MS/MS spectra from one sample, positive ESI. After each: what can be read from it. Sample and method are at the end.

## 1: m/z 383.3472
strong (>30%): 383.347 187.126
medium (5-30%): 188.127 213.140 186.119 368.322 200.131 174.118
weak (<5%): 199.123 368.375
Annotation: Tentative composition C26H43N2+. RT = 15.1 min.
Peak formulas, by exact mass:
  187.126 C12H15N2+
  199.123 C13H15N2+
  213.140 C14H17N2+
  383.347 precursor

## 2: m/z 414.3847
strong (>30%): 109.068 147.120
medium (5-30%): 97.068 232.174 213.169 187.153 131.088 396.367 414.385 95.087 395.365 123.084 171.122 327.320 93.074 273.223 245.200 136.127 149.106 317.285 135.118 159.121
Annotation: Fragments with one fitting formula: 135.118 C10H15+, 95.087 C7H11+. RT = 15.2 min

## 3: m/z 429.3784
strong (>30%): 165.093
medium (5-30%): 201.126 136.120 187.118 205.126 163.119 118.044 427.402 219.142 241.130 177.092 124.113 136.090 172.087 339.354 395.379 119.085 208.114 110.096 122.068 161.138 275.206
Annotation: Tentative composition C29H49O2+. A better scan would help confirm this. RT = 15.2 min

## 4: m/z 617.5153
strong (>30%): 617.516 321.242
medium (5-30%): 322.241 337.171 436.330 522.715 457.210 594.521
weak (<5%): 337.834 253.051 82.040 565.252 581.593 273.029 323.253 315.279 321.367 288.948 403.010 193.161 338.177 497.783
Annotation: Likely formula C37H70O5 ([M+Na]+, ion C37H70NaO5+). A better scan would help confirm this. RT = 15.8 min.
Peak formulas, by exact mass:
  193.161 C13H21O+
  617.516 precursor

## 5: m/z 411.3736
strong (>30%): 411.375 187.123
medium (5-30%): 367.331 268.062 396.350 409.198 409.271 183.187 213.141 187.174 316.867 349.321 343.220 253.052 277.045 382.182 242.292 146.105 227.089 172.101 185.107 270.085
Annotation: No annotation. RT = 16.2 min

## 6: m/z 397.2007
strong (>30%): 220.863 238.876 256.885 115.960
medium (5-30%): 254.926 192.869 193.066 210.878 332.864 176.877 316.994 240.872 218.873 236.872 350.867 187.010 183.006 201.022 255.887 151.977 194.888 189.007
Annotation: No confident match or formula. RT = 16.8 min

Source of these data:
Organism or sample type: Homo sapiens
MS platform: maXis
Study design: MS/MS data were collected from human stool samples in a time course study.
Run details: material: stool; method: maXis instrument, MS/MS
Data set: Human Stool Study from Human Stool
Tags: Human, Time Course, Stool
